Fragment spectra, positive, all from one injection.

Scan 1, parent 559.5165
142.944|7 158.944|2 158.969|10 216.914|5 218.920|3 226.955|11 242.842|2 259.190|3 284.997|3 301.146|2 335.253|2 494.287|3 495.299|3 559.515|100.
Likely inorganic or metal-containing ion. A better scan would help confirm this. It comes off at 9.8 min.

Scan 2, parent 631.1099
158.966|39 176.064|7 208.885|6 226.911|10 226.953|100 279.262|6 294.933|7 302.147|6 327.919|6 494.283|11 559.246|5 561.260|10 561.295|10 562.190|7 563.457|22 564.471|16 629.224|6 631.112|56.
Likely inorganic or metal-containing ion. A better scan would help confirm this. It comes off at 9.8 min.

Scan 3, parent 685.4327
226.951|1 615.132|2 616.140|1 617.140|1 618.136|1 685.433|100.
Ion formula probably C42H63NaO4P+. This ion alone may not settle the call. It comes off at 9.8 min.

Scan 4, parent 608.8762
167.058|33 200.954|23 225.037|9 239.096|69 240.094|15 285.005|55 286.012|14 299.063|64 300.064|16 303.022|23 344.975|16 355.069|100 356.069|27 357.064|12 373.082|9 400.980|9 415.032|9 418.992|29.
Probably not a sample metabolite as such: salt cluster ion, C7H9N2O18Na7K+. It comes off at 9.7 min.

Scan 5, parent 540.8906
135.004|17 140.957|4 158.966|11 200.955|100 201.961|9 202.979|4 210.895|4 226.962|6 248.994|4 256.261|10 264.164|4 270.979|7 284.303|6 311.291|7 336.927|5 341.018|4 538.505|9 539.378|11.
Likely inorganic or metal-containing ion. It comes off at 9.7 min.

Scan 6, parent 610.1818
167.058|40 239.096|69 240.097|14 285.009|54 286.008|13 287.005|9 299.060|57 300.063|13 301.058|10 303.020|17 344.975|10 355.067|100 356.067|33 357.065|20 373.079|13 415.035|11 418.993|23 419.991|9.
Likely siloxane background ion. It comes off at 9.7 min.

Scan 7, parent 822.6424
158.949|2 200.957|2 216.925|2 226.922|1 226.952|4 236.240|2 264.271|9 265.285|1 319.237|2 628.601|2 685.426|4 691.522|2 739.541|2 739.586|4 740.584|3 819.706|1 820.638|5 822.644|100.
Ion formula probably C46H89NNaO9+. A better scan would help confirm this. It comes off at 10.0 min.

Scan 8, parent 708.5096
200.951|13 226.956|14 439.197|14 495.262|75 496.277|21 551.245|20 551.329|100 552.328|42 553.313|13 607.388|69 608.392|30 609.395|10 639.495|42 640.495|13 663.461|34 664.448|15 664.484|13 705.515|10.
Candidate ion formulas, none certain: C37H75NO9P+, score 0.08. It comes off at 9.8 min.

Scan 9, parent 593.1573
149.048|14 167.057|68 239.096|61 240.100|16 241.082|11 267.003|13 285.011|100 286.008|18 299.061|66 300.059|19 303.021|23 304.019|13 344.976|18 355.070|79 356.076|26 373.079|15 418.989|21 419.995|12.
Likely siloxane background ion. It comes off at 9.8 min.

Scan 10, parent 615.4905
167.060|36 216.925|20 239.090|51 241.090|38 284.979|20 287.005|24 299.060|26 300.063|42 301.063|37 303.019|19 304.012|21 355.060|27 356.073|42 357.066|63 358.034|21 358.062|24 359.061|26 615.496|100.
Ion formula probably C37H68NaO5+. A better scan would help confirm this. It comes off at 10.0 min.

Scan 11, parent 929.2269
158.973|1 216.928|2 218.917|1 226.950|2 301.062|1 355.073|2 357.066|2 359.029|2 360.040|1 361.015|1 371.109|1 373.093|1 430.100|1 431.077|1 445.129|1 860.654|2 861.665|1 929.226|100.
Likely siloxane background ion. A better scan would help confirm this. It comes off at 9.7 min.

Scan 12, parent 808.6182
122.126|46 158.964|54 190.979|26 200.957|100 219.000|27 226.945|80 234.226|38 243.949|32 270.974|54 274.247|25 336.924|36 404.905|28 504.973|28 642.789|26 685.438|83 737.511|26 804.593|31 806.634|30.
Ion formula probably C47H87NO7P+. A better scan would help confirm this. It comes off at 9.8 min.

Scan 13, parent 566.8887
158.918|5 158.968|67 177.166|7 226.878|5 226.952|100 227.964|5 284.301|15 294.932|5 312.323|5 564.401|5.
Probably not a sample metabolite as such: salt cluster ion, C8H8O16Na9+. It comes off at 9.7 min.

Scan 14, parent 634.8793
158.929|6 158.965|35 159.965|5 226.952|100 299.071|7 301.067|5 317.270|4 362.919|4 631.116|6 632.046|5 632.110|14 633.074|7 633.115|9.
Likely inorganic or metal-containing ion. It comes off at 9.7 min.

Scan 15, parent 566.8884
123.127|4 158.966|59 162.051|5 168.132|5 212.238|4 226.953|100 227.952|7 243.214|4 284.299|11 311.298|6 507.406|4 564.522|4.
Likely inorganic or metal-containing ion. It comes off at 10.3 min.

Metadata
Source given for the study: animalia
MS platform: maXis
Preparation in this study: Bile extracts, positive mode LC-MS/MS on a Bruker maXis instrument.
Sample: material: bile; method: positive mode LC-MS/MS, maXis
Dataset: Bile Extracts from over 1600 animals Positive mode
